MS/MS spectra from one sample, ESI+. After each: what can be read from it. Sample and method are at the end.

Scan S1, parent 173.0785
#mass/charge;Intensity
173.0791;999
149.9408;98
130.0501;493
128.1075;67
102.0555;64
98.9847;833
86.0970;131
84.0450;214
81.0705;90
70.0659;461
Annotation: By mass alone: 130.0501 C5H8NO3+, 102.0555 C4H8NO2+. Eluted at 3.0 min.

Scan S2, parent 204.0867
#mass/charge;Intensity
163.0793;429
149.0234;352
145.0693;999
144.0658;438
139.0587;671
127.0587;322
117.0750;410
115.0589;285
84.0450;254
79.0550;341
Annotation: Ion formula C8H14NO5+; adduct and structure open. A better scan would help confirm this. Eluted at 2.8 min.

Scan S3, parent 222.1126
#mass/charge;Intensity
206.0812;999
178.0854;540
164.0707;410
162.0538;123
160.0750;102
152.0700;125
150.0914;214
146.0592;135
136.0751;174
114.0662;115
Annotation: Ion C12H16NO3+, likely [M+H]+ of C12H15NO3; structure open. Eluted at 3.0 min.
Peaks:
136.0751 C8H10NO+ loss of C4H6O2
150.0914 C9H12NO+ loss of C3H4O2
152.0700 C8H10NO2+ loss of C4H6O
164.0707 C9H10NO2+ loss of C3H6O
206.0812 C11H12NO3+ loss of CH4

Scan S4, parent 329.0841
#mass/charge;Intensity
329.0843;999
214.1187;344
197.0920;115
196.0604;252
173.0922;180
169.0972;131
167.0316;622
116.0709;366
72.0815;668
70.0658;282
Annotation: Losses from the precursor: C6H10O5 to 167.0316. By mass alone: 173.0922 C7H13N2O3+, 116.0709 C5H10NO2+. Eluted at 2.9 min.

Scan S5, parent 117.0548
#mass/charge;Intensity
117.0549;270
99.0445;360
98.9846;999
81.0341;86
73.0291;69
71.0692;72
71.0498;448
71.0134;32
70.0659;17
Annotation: Ion C5H9O3+, likely [M+H]+ of C5H8O3; structure open. Eluted at 2.9 min.

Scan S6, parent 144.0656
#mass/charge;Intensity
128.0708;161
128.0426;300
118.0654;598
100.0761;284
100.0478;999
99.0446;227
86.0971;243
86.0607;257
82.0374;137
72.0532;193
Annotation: Ion formula C6H10NO3+; adduct and structure open. A better scan would help confirm this. Some main peaks are unassigned, so the spectrum may be mixed. Eluted at 2.8 min.

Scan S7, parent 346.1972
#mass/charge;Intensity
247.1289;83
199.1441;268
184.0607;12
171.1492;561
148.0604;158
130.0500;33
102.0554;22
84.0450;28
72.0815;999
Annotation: Tentatively Val-Val-Glu, CC(C)C(N)C(=O)NC(C(=O)NC(CCC(=O)O)C(=O)O)C(C)C or a related isomer (C15H27N3O6, [M+H]+). Class: Polypeptides. Eluted at 2.8 min.
Chance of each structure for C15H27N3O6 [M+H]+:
Val-Val-Glu, CC(C)C(N)C(=O)NC(C(=O)NC(CCC(=O)O)C(=O)O)C(C)C, p=0.65
not listed, p=0.35
Peaks:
72.0815 C4H10N+
148.0604 C5H10NO4+
171.1492 C9H19N2O+
199.1441 C10H19N2O2+
247.1289 C10H19N2O5+ loss of C5H9NO

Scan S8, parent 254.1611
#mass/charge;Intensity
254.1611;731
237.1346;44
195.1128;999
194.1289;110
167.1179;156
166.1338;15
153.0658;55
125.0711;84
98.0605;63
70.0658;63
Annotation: Tentatively Verpacamide A, NC(N)=NCCCC1NC(=O)C2CCCN2C1=O or a related isomer (C11H19N5O2, [M+H]+). Eluted at 2.8 min.
Chance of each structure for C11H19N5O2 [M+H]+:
Verpacamide A, NC(N)=NCCCC1NC(=O)C2CCCN2C1=O, p=0.60
not listed, p=0.40
Peaks:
70.0658 C4H8N+
98.0605 C5H8NO+
125.0711 C6H9N2O+
153.0658 C7H9N2O2+
167.1179 C9H15N2O+ loss of C2H5N3O
194.1289 C10H16N3O+ loss of CH4N2O
195.1128 C10H15N2O2+ loss of CH5N3
237.1346 C11H17N4O2+ loss of NH3
254.1611 precursor

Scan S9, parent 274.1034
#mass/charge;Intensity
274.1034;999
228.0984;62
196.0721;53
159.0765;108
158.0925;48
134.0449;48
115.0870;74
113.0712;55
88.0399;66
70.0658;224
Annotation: Best ion formula, uncertain: C10H16N3O6+. Eluted at 2.9 min.
Peaks:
70.0658 C4H8N+
88.0399 C3H6NO2+
113.0712 C5H9N2O+
115.0870 C5H11N2O+
134.0449 C4H8NO4+
158.0925 C6H12N3O2+
159.0765 C6H11N2O3+
196.0721 C8H10N3O3+ loss of C2H6O3
228.0984 C9H14N3O4+ loss of CH2O2
274.1034 precursor

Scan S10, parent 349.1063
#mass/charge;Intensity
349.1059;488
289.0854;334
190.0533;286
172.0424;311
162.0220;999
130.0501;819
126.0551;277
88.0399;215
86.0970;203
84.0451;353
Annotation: Losses from the precursor: C2H4O2 to 289.0854. Tentative formulas, best first: C13H21N2O7S+ (85% of fragment height). If C13H21N2O7S+: assigned ions: 289.0854 C11H17N2O5S+, 190.0533 C7H12NO3S+, 172.0424 C7H10NO2S+, 162.0220 C5H8NO3S+, 130.0501 C5H8NO3+, 126.0551 C6H8NO2+, 88.0399 C3H6NO2+, 86.0970 C5H12N+, 84.0451 C4H6NO+. Eluted at 2.9 min.

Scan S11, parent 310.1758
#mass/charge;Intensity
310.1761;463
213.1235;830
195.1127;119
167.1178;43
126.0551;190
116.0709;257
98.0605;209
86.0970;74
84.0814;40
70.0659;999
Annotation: Tentatively Pro-Pro-Pro, O=C(O)C1CCCN1C(=O)C1CCCN1C(=O)C1CCCN1 or a related isomer (C15H23N3O4, [M+H]+). Eluted at 2.9 min.
Chance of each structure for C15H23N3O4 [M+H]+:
Pro-Pro-Pro, O=C(O)C1CCCN1C(=O)C1CCCN1C(=O)C1CCCN1, p=0.46
not listed, p=0.54
Peaks:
70.0659 C4H8N+
84.0814 C5H10N+
86.0970 C5H12N+
98.0605 C5H8NO+
116.0709 C5H10NO2+
126.0551 C6H8NO2+
167.1178 C9H15N2O+
195.1127 C10H15N2O2+
213.1235 C10H17N2O3+ loss of C5H7NO
310.1761 precursor

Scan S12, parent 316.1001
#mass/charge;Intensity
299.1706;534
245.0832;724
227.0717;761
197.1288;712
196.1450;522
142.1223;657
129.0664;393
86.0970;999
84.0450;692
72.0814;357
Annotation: Ion formula C11H19NNaO8+; adduct and structure open. Another ion of the same compound would help confirm this. Eluted at 3.0 min.

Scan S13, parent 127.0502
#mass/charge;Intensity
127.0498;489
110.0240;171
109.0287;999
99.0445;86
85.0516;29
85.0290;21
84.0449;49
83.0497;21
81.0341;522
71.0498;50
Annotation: Ion C5H7N2O2+, likely [M+H]+ of C5H6N2O2; structure open. Eluted at 3.0 min.

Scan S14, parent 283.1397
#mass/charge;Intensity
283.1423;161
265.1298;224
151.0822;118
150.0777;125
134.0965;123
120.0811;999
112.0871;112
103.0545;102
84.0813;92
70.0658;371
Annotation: Ion C12H19N4O4+, likely [M+H]+ of C12H18N4O4; structure open. A better scan would help confirm this. Eluted at 2.9 min.
Chance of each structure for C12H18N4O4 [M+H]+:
N=C(N)NCCCC(C(=O)O)n1c(C=O)ccc1CO (in silico), p=0.11
NC(N)=NCCCC(N=Cc1ccc(CO)o1)C(=O)O, p=0.07
not listed, p=0.82
Peaks:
70.0658 C4H8N+
84.0813 C5H10N+
103.0545 C8H7+
112.0871 C5H10N3+
120.0811 C8H10N+
134.0965 C9H12N+
265.1298 C12H17N4O3+ loss of H2O
283.1423 precursor

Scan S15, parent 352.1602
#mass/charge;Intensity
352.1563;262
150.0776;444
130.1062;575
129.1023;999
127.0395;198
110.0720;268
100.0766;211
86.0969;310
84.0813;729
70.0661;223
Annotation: By mass alone: 150.0776 C6H8N5+, 129.1023 C6H13N2O+, 127.0395 C6H7O3+, 110.0720 C5H8N3+, 86.0969 C5H12N+, 84.0813 C5H10N+. Eluted at 2.8 min.

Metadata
Organism or sample type: Streptomyces clavuligerus
MS platform: Q Exactive
Extract: PBS
Medium: SY
Genotype: wild type
Project: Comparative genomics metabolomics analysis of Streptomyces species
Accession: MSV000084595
